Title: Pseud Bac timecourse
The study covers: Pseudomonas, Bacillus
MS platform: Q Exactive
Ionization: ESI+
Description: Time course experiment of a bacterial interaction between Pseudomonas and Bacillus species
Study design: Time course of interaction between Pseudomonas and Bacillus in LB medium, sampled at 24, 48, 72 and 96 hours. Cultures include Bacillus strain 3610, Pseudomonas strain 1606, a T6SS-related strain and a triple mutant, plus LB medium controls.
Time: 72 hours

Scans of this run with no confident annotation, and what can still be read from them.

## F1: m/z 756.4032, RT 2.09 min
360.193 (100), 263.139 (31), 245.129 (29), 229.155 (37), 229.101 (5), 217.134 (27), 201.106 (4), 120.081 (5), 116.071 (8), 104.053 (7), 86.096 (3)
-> Small ions: 120.081 C8H10N+, 116.071 C5H10NO2+.

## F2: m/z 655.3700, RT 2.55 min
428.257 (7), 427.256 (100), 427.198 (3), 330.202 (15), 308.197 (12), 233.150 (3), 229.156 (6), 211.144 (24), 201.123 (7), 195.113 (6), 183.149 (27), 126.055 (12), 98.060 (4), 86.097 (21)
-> Small ions: 126.055 C6H8NO2+, 86.097 C5H12N+. Often a marker: 86.097 (leucine or isoleucine immonium); isomers are possible.

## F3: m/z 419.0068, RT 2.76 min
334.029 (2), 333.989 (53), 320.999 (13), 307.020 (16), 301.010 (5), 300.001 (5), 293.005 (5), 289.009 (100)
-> Probably not a sample metabolite as such: iron adduct ion, FeC17H15O9+. Estimated probability 0.53.

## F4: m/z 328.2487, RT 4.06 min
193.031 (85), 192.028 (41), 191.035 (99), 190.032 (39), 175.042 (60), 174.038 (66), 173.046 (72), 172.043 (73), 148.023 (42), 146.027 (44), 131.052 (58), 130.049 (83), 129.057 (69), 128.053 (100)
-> Ion C18H34NO4+, likely [M+H]+ of C18H33NO4; structure open. Some main peaks are unassigned, so the spectrum may be mixed.

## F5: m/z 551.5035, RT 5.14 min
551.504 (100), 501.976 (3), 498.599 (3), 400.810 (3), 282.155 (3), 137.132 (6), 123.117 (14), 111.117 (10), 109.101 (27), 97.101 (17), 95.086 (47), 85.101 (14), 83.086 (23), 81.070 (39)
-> Tentative composition C35H67O4+.
Annotated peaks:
- 81.070 = C6H9+
- 83.086 = C6H11+
- 85.101 = C6H13+
- 95.086 = C7H11+
- 97.101 = C7H13+
- 109.101 = C8H13+
- 111.117 = C8H15+
- 123.117 = C9H15+
- 137.132 = C10H17+
- 551.504 = precursor

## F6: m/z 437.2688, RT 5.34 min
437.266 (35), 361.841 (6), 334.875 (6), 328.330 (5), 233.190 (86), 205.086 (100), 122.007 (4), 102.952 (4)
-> Tentative composition C28H37O4+. Estimated probability 0.51.
Annotated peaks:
- 205.086 = C12H13O3+
- 233.190 = C16H25O+
- 437.266 = precursor

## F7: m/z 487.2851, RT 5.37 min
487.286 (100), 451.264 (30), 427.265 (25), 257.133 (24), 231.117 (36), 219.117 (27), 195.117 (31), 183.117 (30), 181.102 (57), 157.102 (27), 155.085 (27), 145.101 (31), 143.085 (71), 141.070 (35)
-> Tentative composition C32H39O4+. Estimated probability 0.89.
Annotated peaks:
- 141.070 = C11H9+
- 143.085 = C11H11+
- 145.101 = C11H13+
- 155.085 = C12H11+
- 157.102 = C12H13+
- 181.102 = C14H13+
- 183.117 = C14H15+
- 195.117 = C15H15+
- 219.117 = C17H15+
- 231.117 = C18H15+
- 257.133 = C20H17+
- 427.265 = C30H35O2+
- 451.264 = C32H35O2+
- 487.286 = precursor

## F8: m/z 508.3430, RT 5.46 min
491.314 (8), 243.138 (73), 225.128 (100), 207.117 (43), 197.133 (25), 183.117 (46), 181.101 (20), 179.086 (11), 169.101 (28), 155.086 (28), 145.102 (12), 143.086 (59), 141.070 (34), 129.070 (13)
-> Ion C32H46NO4+, likely [M+NH4]+ of C32H42O4; structure open. Estimated probability 0.83.
Annotated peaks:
- 129.070 = C10H9+
- 141.070 = C11H9+
- 143.086 = C11H11+
- 145.102 = C11H13+
- 155.086 = C12H11+
- 169.101 = C13H13+
- 179.086 = C14H11+
- 181.101 = C14H13+
- 183.117 = C14H15+
- 197.133 = C15H17+
- 207.117 = C16H15+
- 225.128 = C16H17O+
- 243.138 = C16H19O2+
- 491.314 = C32H43O4+
